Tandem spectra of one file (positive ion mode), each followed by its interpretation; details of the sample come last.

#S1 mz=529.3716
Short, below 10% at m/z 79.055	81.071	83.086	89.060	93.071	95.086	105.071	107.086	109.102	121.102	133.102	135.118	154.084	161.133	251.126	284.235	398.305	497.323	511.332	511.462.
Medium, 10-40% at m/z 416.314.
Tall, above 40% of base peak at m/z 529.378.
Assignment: Low-mass fragments fit 109.102 C8H13+, 107.086 C8H11+, 95.086 C7H11+, 93.071 C7H9+, 89.060 C4H9O2+, 81.071 C6H9+. Retention 619 s.

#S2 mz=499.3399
Short, below 10% at m/z 453.335 [C28H46NaO3+]	484.316.
Medium, 10-40% at m/z 203.068 [C10H12NaO3+]	319.261 [C19H36NaO2+]	481.329 [C29H46NaO4+].
Tall, above 40% of base peak at m/z 499.340 [precursor].
Assignment: Ion C29H48NaO5+, likely [M+Na]+ of C29H48O5; structure open. Likely class: Prenol lipids. Another ion of the same compound would help confirm this. Retention 623 s.

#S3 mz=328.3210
Short, below 10% at m/z 81.071 [C6H9+]	83.086 [C6H11+]	97.102 [C7H13+]	109.102 [C8H13+]	111.117 [C8H15+]	123.117 [C9H15+].
Medium, 10-40% at m/z 85.102 [C6H13+]	95.086 [C7H11+]	310.311 [C20H40NO+].
Tall, above 40% of base peak at m/z 311.295 [C20H39O2+]	328.321 [precursor].
Assignment: Likely NAE 18:0, CCCCCCCCCCCCCCCCCC(=O)NCCO or a close isomer (C20H41NO2, [M+H]+). Likely class: Organonitrogen compounds. Retention 624 s.
Candidates for C20H41NO2 [M+H]+, with the chance of each: NAE 18:0, CCCCCCCCCCCCCCCCCC(=O)NCCO: 0.82; other: 0.18

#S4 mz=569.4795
Medium, 10-40% at m/z 107.086 [C8H11+]	123.117 [C9H15+]	133.101 [C10H13+]	147.117 [C11H15+]	149.133 [C11H17+]	161.133 [C12H17+]	165.128 [C11H17O+]	175.148 [C13H19+]	245.227 [C18H29+].
Tall, above 40% of base peak at m/z 81.071 [C6H9+]	83.086 [C6H11+]	95.086 [C7H11+]	97.102 [C7H13+]	109.102 [C8H13+]	111.117 [C8H15+]	121.102	135.117 [C10H15+]	217.195 [C16H25+]	235.206 [C16H27O+]	253.216 [C16H29O2+]	263.237 [C18H31O+]	281.248 [C18H33O2+].
Assignment: Ion C34H65O6+, likely [M+H]+ of C34H64O6; structure open. Retention 624 s.

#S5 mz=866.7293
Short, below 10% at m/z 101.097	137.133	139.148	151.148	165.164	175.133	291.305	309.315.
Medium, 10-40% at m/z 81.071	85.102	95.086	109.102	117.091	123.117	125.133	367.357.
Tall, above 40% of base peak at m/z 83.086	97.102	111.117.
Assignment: Low-mass fragments fit 139.148 C10H19+, 137.133 C10H17+, 125.133 C9H17+, 123.117 C9H15+, 117.091 C6H13O2+, 111.117 C8H15+, 109.102 C8H13+, 97.102 C7H13+, 95.086 C7H11+, 85.102 C6H13+, 83.086 C6H11+, 81.071 C6H9+. Retention 627 s.

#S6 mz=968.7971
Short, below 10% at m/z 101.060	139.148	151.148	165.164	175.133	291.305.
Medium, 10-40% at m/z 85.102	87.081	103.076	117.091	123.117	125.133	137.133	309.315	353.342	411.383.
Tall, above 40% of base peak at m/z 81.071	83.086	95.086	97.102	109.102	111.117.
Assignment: Low-mass fragments fit 165.164 C12H21+, 151.148 C11H19+, 137.133 C10H17+, 125.133 C9H17+, 123.117 C9H15+, 117.091 C6H13O2+, 111.117 C8H15+, 109.102 C8H13+, 103.076 C5H11O2+, 101.060 C5H9O2+, 97.102 C7H13+, 95.086 C7H11+, 87.081 C5H11O+, 85.102 C6H13+, 83.086 C6H11+, 81.071 C6H9+. Retention 638 s.

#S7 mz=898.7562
Short, below 10% at m/z 83.086 [C6H11+]	97.102 [C7H13+]	99.117	111.117 [C8H15+]	117.091 [C6H13O2+]	147.102 [C7H15O3+].
Medium, 10-40% at m/z 85.102 [C6H13+]	87.045 [C4H7O2+]	131.107 [C7H15O2+]	341.342 [C22H45O2+]	399.384 [C25H51O3+].
Tall, above 40% of base peak at m/z 89.060.
Assignment: Tentative composition C49H104NO12+. Retention 638 s.

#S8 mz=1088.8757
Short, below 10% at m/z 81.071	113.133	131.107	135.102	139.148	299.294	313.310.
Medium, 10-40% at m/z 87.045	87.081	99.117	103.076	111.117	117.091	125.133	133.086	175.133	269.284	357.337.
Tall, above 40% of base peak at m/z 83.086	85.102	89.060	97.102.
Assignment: Low-mass fragments fit 139.148 C10H19+, 135.102 C6H15O3+, 131.107 C7H15O2+, 125.133 C9H17+, 117.091 C6H13O2+, 113.133 C8H17+, 111.117 C8H15+, 103.076 C5H11O2+, 99.117 C7H15+, 97.102 C7H13+, 89.060 C4H9O2+, 87.081 C5H11O+, 87.045 C4H7O2+, 85.102 C6H13+, 83.086 C6H11+, 81.071 C6H9+. Often a marker: 89.060 (polyethylene glycol unit); isomers are possible. Retention 639 s.

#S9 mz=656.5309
Short, below 10% at m/z 83.086 [C6H11+]	87.045 [C4H7O2+]	97.102 [C7H13+]	111.117 [C8H15+]	117.091 [C6H13O2+]	313.310 [C20H41O2+]	415.253	639.504 [C34H71O10+].
Medium, 10-40% at m/z 85.102 [C6H13+]	177.112	656.527 [precursor].
Tall, above 40% of base peak at m/z 89.060	133.086.
Assignment: Tentatively CCCCCCCCCCCCCCCCOCCOCCOCCOCCOCCOCCOCCOCCOCCO or a related isomer (C34H70O10, [M+NH4]+). Likely class: Organooxygen compounds. Retention 640 s.
Candidates for C34H70O10 [M+NH4]+, with the chance of each: CCCCCCCCCCCCCCCCOCCOCCOCCOCCOCCOCCOCCOCCOCCO: 0.67; other: 0.33

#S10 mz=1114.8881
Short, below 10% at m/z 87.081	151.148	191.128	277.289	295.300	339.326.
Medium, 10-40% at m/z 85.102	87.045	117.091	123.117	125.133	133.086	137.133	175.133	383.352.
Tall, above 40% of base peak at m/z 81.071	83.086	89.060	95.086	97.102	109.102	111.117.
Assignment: Low-mass fragments fit 151.148 C11H19+, 137.133 C10H17+, 133.086 C6H13O3+, 125.133 C9H17+, 123.117 C9H15+, 117.091 C6H13O2+, 111.117 C8H15+, 109.102 C8H13+, 97.102 C7H13+, 95.086 C7H11+, 89.060 C4H9O2+, 87.081 C5H11O+, 87.045 C4H7O2+, 85.102 C6H13+, 83.086 C6H11+, 81.071 C6H9+. Often a marker: 133.086 (polyethylene glycol unit), 89.060 (polyethylene glycol unit); isomers are possible. Retention 640 s.

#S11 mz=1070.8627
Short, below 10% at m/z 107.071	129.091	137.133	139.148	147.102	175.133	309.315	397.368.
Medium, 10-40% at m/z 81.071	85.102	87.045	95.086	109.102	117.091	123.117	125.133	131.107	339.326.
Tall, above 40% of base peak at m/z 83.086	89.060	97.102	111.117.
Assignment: Low-mass fragments fit 139.148 C10H19+, 137.133 C10H17+, 131.107 C7H15O2+, 129.091 C7H13O2+, 125.133 C9H17+, 123.117 C9H15+, 117.091 C6H13O2+, 111.117 C8H15+, 109.102 C8H13+, 97.102 C7H13+, 95.086 C7H11+, 89.060 C4H9O2+, 87.045 C4H7O2+, 85.102 C6H13+, 83.086 C6H11+, 81.071 C6H9+. Often a marker: 89.060 (polyethylene glycol unit); isomers are possible. Retention 642 s.

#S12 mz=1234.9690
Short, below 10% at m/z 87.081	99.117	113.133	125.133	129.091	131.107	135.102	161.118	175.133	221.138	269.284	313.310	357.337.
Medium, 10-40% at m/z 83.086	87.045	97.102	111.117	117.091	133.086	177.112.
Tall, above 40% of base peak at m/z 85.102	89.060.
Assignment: Low-mass fragments fit 133.086 C6H13O3+, 131.107 C7H15O2+, 125.133 C9H17+, 117.091 C6H13O2+, 111.117 C8H15+, 99.117 C7H15+, 97.102 C7H13+, 89.060 C4H9O2+, 87.081 C5H11O+, 87.045 C4H7O2+, 85.102 C6H13+, 83.086 C6H11+. Often a marker: 133.086 (polyethylene glycol unit), 89.060 (polyethylene glycol unit); isomers are possible. Retention 642 s.

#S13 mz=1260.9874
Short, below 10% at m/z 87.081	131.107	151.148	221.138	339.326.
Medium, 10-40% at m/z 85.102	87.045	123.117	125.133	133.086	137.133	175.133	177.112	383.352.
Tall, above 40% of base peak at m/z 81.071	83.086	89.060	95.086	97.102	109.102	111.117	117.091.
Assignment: Low-mass fragments fit 151.148 C11H19+, 137.133 C10H17+, 133.086 C6H13O3+, 131.107 C7H15O2+, 125.133 C9H17+, 123.117 C9H15+, 117.091 C6H13O2+, 111.117 C8H15+, 109.102 C8H13+, 97.102 C7H13+, 95.086 C7H11+, 89.060 C4H9O2+, 87.081 C5H11O+, 87.045 C4H7O2+, 85.102 C6H13+, 83.086 C6H11+, 81.071 C6H9+. Often a marker: 133.086 (polyethylene glycol unit), 89.060 (polyethylene glycol unit); isomers are possible. Retention 642 s.

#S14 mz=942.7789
Short, below 10% at m/z 81.070 [C6H9+]	101.096 [C6H13O+]	113.133 [C8H17+]	115.076 [C6H11O2+]	127.148 [C9H19+]	139.148 [C10H19+]	141.164 [C10H21+]	155.180 [C11H23+]	175.133 [C9H19O3+]	225.258 [C16H33+].
Medium, 10-40% at m/z 99.117 [C7H15+]	111.117 [C8H15+]	117.091 [C6H13O2+]	125.133 [C9H17+]	269.284 [C18H37O+]	385.368 [C24H49O3+].
Tall, above 40% of base peak at m/z 83.086 [C6H11+]	85.102 [C6H13+]	87.081 [C5H11O+]	97.102 [C7H13+]	103.076 [C5H11O2+]	327.326 [C21H43O2+].
Assignment: Tentative composition C51H108NO13+. Retention 647 s.

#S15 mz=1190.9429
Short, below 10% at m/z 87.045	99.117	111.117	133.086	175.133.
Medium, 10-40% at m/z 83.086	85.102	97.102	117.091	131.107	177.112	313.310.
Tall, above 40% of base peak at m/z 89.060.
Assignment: Low-mass fragments fit 131.107 C7H15O2+, 117.091 C6H13O2+, 111.117 C8H15+, 99.117 C7H15+, 97.102 C7H13+, 89.060 C4H9O2+, 87.045 C4H7O2+, 85.102 C6H13+, 83.086 C6H11+. Often a marker: 89.060 (polyethylene glycol unit); isomers are possible. Retention 648 s.

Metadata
Species: Mus musculus
MS platform: Q Exactive
Preparation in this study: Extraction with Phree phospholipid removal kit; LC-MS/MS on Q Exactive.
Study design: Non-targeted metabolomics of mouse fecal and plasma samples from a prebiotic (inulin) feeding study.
Material: feces
Treatment: inulin prebiotic
Extract: Phree phospholipid removal kit
Data set: Plasma and Fecal Samples
